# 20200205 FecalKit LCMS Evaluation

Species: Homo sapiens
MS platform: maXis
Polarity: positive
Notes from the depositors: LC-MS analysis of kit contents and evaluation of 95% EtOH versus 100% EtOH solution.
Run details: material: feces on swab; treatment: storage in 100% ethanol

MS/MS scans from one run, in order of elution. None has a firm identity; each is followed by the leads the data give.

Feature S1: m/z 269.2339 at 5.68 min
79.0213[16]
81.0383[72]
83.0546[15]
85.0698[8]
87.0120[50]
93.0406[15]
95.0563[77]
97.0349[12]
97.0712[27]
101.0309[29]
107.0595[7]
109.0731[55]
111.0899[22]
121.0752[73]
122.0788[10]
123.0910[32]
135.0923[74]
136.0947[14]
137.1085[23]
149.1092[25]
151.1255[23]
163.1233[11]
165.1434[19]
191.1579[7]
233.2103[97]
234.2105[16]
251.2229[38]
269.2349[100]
Neutral losses: H2O to 251.2229, 2 H2O to 233.2103. Fragments with one fitting formula: 123.0910 C7H11N2+. Formula: undetermined. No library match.

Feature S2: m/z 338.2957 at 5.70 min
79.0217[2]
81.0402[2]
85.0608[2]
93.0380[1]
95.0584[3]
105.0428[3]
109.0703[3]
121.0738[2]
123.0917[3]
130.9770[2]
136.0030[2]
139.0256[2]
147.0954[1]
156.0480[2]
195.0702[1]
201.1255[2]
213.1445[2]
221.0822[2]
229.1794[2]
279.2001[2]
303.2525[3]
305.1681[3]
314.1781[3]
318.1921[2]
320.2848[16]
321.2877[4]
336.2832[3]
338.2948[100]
Neutral losses: H2O to 320.2848. Fragments with one fitting formula: 123.0917 C7H11N2+. Formula: undetermined. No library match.

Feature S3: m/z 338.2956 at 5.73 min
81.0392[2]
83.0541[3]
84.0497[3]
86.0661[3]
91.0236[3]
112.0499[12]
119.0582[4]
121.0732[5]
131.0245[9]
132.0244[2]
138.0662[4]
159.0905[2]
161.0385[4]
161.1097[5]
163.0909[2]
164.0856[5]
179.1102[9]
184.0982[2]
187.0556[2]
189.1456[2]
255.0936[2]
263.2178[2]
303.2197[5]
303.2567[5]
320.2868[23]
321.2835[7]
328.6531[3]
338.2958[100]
Neutral losses: H2O + NH3 to 303.2567. Fragments with one fitting formula: 112.0499 C4H6N3O+. Formula: undetermined. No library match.

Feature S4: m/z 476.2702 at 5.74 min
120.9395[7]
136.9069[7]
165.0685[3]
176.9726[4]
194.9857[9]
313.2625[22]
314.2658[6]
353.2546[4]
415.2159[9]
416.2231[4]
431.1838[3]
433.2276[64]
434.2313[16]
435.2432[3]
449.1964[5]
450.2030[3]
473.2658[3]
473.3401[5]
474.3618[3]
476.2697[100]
Tentative formulas, best first: C23H42NO7S+, score 0.17. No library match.

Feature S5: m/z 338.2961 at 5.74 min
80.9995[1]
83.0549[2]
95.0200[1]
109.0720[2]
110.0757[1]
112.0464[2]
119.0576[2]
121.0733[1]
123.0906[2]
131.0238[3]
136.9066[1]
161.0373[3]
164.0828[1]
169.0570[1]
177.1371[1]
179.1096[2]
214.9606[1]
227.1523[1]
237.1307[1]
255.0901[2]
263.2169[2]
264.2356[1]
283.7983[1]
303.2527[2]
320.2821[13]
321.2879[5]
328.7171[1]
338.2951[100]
Formula: undetermined. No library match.

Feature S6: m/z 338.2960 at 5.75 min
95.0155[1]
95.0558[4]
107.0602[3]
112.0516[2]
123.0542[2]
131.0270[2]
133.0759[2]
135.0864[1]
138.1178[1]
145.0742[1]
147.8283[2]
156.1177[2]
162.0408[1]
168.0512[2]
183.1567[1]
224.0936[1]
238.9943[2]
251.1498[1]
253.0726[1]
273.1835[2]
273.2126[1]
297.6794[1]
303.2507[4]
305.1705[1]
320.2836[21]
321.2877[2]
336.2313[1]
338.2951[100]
Neutral losses: H2O to 320.2836. Fragments with one fitting formula: 133.0759 C8H9N2+, 107.0602 C6H7N2+. Formula: undetermined. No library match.

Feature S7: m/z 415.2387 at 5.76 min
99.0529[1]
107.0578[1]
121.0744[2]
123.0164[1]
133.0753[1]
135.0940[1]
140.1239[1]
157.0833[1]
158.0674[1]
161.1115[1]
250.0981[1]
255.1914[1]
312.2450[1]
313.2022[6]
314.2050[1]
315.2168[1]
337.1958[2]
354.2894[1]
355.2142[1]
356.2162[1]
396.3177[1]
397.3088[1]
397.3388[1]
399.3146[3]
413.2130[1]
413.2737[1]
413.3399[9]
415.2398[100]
Neutral losses: C2H4O2 to 355.2142. Fragments with one fitting formula: 133.0753 C8H9N2+. Formula: undetermined. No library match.

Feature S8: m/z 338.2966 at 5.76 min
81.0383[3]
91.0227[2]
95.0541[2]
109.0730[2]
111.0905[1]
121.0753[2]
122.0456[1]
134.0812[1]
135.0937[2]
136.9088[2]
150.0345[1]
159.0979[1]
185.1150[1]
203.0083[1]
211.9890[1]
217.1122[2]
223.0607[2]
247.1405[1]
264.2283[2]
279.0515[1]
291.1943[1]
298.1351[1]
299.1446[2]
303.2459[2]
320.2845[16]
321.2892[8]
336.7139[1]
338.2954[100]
Neutral losses: H2O to 320.2845. Fragments with one fitting formula: 134.0812 C5H12NO3+, 121.0753 C7H9N2+. Formula: undetermined. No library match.

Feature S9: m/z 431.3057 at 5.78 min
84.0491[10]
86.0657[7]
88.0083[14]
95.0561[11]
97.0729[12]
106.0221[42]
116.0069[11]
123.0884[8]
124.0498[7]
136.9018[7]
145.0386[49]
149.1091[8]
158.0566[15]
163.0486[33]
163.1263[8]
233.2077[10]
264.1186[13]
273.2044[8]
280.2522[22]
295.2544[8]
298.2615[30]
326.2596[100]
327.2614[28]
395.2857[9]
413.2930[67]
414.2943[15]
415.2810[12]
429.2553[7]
Neutral losses: H2O to 413.2930. Fragments with one fitting formula: 124.0498 C5H6N3O+. Formula: undetermined. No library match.

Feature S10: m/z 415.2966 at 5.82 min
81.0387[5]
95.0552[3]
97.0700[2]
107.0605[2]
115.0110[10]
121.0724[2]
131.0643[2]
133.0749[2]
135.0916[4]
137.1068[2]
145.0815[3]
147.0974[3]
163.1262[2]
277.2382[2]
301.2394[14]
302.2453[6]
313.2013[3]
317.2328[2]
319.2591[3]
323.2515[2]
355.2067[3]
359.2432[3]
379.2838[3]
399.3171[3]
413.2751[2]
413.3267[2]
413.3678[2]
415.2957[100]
Fragments with one fitting formula: 137.1068 C8H13N2+, 135.0916 C8H11N2+, 107.0605 C6H7N2+. Formula: undetermined. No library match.

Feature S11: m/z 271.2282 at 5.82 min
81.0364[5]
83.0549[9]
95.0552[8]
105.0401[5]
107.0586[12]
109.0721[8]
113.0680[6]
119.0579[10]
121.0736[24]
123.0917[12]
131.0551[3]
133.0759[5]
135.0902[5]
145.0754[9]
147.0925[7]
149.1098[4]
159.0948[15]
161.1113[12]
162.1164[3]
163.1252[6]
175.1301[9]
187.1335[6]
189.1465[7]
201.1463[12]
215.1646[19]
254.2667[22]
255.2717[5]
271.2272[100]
Neutral losses: C4H8 to 215.1646. Formula: undetermined. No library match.

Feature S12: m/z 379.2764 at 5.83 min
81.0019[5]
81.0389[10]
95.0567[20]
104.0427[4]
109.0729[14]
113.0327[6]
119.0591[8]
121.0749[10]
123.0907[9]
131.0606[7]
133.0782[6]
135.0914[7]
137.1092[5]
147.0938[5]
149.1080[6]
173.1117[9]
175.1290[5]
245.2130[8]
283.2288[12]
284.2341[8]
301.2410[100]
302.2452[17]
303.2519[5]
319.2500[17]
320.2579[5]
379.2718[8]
Fragments with one fitting formula: 135.0914 C8H11N2+, 131.0606 C8H7N2+. Tentative formulas, best first: C25H35N2O+, score 0.32. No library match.

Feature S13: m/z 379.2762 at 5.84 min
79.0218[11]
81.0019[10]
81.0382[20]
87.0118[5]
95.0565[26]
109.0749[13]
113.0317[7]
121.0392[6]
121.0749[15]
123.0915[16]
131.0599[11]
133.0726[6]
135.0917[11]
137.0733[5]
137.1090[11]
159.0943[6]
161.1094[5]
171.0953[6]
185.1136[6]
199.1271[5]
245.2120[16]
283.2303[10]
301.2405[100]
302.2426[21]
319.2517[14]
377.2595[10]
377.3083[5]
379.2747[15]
Fragments with one fitting formula: 135.0917 C8H11N2+, 131.0599 C8H7N2+, 123.0915 C7H11N2+. Tentative formulas, best first: C25H35N2O+, score 0.23. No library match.

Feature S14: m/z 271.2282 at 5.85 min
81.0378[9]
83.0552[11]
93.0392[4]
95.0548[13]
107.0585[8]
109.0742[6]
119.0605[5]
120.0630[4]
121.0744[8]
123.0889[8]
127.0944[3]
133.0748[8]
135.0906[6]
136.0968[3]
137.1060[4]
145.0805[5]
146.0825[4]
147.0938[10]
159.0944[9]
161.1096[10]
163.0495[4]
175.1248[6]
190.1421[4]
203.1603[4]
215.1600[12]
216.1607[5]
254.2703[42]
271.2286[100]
Formula: undetermined. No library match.

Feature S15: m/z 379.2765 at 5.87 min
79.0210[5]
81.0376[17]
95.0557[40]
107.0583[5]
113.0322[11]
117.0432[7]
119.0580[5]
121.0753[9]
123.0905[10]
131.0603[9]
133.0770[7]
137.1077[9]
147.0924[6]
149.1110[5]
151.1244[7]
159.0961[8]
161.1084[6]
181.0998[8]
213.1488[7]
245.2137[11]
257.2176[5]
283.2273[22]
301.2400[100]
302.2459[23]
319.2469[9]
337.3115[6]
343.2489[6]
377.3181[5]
Fragments with one fitting formula: 137.1077 C8H13N2+, 131.0603 C8H7N2+, 121.0753 C7H9N2+. Formula: undetermined. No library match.

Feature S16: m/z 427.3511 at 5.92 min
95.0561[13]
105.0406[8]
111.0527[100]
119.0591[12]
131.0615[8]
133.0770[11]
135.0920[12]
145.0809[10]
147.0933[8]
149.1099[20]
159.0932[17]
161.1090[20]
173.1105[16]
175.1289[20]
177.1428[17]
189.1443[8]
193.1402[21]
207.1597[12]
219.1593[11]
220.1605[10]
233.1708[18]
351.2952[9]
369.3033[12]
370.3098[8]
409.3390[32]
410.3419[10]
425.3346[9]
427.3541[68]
Neutral losses: H2O to 409.3390. Fragments with one fitting formula: 135.0920 C8H11N2+. Formula: undetermined. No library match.

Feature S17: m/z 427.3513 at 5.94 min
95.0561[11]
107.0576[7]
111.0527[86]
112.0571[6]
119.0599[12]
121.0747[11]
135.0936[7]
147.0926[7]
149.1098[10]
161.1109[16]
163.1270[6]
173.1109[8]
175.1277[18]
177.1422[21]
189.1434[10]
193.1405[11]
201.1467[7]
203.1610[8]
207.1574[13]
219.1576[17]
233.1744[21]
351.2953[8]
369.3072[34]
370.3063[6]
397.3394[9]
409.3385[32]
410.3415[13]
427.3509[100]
Neutral losses: H2O to 409.3385, CH2O to 397.3394. Fragments with one fitting formula: 119.0599 C7H7N2+. Formula: undetermined. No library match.

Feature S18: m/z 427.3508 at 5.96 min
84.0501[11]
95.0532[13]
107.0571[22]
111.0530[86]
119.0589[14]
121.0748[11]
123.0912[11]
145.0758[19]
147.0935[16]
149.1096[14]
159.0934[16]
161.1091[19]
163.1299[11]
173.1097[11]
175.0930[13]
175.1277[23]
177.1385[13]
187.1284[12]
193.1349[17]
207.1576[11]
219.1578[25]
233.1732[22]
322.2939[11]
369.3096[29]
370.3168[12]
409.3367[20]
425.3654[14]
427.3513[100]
Neutral losses: H2O to 409.3367. Fragments with one fitting formula: 145.0758 C9H9N2+, 123.0912 C7H11N2+. Formula: undetermined. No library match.

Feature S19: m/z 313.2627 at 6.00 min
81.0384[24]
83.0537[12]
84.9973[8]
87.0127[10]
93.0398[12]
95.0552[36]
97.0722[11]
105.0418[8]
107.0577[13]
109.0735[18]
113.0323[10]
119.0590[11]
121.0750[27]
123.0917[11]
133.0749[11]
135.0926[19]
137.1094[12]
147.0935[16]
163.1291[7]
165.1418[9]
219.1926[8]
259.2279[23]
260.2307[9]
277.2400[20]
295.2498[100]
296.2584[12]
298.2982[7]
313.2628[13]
Neutral losses: H2O to 295.2498, 2 H2O to 277.2400. Fragments with one fitting formula: 123.0917 C7H11N2+. Formula: undetermined. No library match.
